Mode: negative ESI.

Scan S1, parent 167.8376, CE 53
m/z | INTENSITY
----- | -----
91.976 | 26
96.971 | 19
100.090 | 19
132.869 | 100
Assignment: Likely inorganic or metal-containing ion. RT 0.6 min.

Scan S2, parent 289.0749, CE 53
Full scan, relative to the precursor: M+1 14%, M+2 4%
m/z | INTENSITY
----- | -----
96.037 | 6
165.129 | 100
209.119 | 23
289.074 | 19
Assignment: Best ion formula, uncertain: C12H17O6S-. RT 0.7 min.
Peak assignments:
m/z 165.129 C11H17O-
m/z 209.119 C12H17O3- loss of SO3
m/z 289.074 precursor

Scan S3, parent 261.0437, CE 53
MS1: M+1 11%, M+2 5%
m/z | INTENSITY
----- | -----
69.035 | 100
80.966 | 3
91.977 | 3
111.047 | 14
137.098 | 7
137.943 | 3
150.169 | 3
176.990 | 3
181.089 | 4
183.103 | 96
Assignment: Best ion formula, uncertain: C10H13O6S-. A better scan would help confirm this. RT 0.7 min.

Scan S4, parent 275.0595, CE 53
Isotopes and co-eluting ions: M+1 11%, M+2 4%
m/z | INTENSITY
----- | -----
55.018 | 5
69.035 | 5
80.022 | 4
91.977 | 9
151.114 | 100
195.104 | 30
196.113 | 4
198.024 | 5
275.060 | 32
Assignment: Best ion formula, uncertain: C11H15O6S-. A better scan would help confirm this. RT 0.7 min.
Peak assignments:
m/z 55.018 C3H3O-
m/z 69.035 C4H5O-
m/z 151.114 C10H15O-
m/z 195.104 C11H15O3- loss of SO3
m/z 275.060 precursor

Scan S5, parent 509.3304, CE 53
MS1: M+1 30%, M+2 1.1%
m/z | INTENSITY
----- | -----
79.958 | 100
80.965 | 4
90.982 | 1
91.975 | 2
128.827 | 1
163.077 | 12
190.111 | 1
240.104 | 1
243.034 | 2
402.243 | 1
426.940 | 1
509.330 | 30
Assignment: C29H49O5S-; most likely C29H50O5S as [M-H]-. No structure assigned. Likely class: Prenol lipids. RT 0.7 min.
Peak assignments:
m/z 80.965 HO3S-
m/z 163.077 C10H11O2-
m/z 509.330 precursor
Possible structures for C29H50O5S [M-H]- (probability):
Cc1c(C)c2c(c(C)c1OS(=O)(=O)O)CCC(C)(CCCC(C)CCCC(C)CCCC(C)C)O2 (in silico) (21%)
other (79%)

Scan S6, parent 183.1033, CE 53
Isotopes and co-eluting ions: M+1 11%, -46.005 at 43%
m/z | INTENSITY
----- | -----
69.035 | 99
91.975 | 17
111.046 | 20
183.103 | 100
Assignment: Best ion formula, uncertain: C10H15O3-. RT 0.8 min.
Peak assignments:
m/z 69.035 C4H5O-
m/z 111.046 C6H7O2- loss of C4H8O
m/z 183.103 precursor

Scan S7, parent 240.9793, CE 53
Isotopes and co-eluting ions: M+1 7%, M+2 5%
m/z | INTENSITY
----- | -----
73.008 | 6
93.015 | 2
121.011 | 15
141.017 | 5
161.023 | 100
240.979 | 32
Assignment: C7H4F3O4S-; most likely C7H5F3O4S as [M-H]-. No structure assigned. Likely class: Organic sulfuric acids and derivatives. RT 0.8 min.
Peak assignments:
m/z 161.023 C7H4F3O- loss of SO3
m/z 240.979 precursor

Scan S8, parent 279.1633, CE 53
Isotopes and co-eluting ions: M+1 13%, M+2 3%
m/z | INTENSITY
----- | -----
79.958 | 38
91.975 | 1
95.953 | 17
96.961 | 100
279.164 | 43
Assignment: Likely calcium adduct ion: CaC15H27O2-. RT 0.8 min.

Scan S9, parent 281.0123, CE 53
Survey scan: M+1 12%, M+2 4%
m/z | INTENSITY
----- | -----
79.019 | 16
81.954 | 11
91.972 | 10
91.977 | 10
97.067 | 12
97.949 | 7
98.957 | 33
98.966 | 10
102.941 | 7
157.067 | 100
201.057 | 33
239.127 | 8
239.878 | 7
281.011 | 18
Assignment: Best ion formula, uncertain: C12H9O6S-. RT 0.8 min.
Peak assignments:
m/z 79.019 C5H3O-
m/z 157.067 C11H9O-
m/z 201.057 C12H9O3- loss of SO3
m/z 281.011 precursor

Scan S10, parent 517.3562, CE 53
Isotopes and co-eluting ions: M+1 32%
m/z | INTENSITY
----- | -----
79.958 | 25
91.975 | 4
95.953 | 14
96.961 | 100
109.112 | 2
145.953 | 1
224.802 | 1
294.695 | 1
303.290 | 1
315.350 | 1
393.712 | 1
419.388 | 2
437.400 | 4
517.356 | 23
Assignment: Best ion formula, uncertain: C28H53O6S-. RT 0.8 min.
Peak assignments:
m/z 96.961 HO4S-
m/z 517.356 precursor

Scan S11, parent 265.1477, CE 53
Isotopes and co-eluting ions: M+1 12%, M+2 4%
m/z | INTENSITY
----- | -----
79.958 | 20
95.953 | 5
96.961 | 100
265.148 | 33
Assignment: Tentatively Dodecyl sulfate, CCCCCCCCCCCCOS(=O)(=O)O or a related isomer (C12H26O4S, [M-H]-). RT 0.9 min.
Peak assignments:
m/z 96.961 HO4S-
m/z 265.148 precursor
Possible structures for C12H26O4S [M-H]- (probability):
Dodecyl sulfate, CCCCCCCCCCCCOS(=O)(=O)O (61%)
other (39%)

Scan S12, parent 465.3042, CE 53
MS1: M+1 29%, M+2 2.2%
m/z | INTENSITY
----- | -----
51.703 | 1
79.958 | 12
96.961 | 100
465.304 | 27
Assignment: Likely cholesterol sulfate, CC(C)CCCC(C)C1CCC2C3CC=C4CC(OS(=O)(=O)O)CCC4(C)C3CCC12C or a close isomer (C27H46O4S, [M-H]-). Likely class: Steroids and steroid derivatives. RT 0.9 min.
Peak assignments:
m/z 96.961 HO4S-
m/z 465.304 precursor
Possible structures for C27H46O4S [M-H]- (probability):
cholesterol sulfate, CC(C)CCCC(C)C1CCC2C3CC=C4CC(OS(=O)(=O)O)CCC4(C)C3CCC12C (32%)
other (68%)

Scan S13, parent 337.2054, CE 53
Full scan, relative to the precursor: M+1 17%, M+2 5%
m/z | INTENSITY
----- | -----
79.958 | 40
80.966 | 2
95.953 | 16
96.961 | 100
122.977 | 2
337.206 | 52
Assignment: Tentatively 2-tetradecoxyethyl hydrogen sulfate, CCCCCCCCCCCCCCOCCOS(=O)(=O)O or a related isomer (C16H34O5S, [M-H]-). Likely class: Organic sulfuric acids and derivatives. RT 0.9 min.
Peak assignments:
m/z 96.961 HO4S-
m/z 337.206 precursor
Possible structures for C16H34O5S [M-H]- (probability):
2-tetradecoxyethyl hydrogen sulfate, CCCCCCCCCCCCCCOCCOS(=O)(=O)O (66%)
other (34%)

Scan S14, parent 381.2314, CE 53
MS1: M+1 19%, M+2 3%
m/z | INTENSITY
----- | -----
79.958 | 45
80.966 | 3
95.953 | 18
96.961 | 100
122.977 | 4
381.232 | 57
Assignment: Tentatively 2-(2-tetradecoxyethoxy)ethyl hydrogen sulfate, CCCCCCCCCCCCCCOCCOCCOS(=O)(=O)O or a related isomer (C18H38O6S, [M-H]-). Likely class: Organic sulfuric acids and derivatives. RT 0.9 min.
Peak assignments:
m/z 96.961 HO4S-
m/z 381.232 precursor
Possible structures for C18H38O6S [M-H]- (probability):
2-(2-tetradecoxyethoxy)ethyl hydrogen sulfate, CCCCCCCCCCCCCCOCCOCCOS(=O)(=O)O (59%)
other (41%)

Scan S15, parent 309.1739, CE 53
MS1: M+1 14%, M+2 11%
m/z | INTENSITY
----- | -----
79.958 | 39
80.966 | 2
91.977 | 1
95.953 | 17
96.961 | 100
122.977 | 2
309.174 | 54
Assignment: Tentatively C12-ae1s (tentative), CCCCCCCCCCCCOCCOS(=O)(=O)O or a related isomer (C14H30O5S, [M-H]-). Likely class: Organic sulfuric acids and derivatives. RT 0.9 min.
Peak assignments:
m/z 96.961 HO4S-
m/z 309.174 precursor
Possible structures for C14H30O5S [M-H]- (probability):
C12-ae1s (tentative), CCCCCCCCCCCCOCCOS(=O)(=O)O (64%)
other (36%)

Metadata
Source: Rattus norvegicus
Instrument: Thermo Q Exactive Orbitrap
Material: serum
Treatment: fluoxetine
Time: 3 weeks treatment
Health: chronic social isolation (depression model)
Dose: 15 mg/kg/day
Sample: group: Chronic social isolation
Project: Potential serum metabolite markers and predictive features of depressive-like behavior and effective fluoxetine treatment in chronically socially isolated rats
